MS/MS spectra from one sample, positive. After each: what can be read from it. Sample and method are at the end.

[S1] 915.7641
strong (>30%): 469.377 470.380
medium (5-30%): 287.174 [C13H29NaO3P+] 471.382
weak (<5%): 288.180
Which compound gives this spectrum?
Ion formula probably C52H110NaO6P2+. Observed at 10.8 min.

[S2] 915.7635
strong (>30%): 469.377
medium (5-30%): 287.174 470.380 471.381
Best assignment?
Ion formula probably C52H110NaO6P2+. Observed at 14.7 min.

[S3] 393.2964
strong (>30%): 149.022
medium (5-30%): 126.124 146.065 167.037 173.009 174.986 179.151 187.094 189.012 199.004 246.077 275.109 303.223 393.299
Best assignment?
Ion formula probably C22H42NaO4+. This spectrum alone may not be enough to confirm it. Observed at 15.0 min.

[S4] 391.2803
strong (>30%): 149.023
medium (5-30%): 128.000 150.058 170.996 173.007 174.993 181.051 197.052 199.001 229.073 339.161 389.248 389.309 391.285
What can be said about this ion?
Ion formula probably C24H39O4+. This scan alone may not settle the call. Observed at 19.1 min.

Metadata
Instrument: maXis
Run type: blank
Project: Cave Bacteria Metabolic Profiling
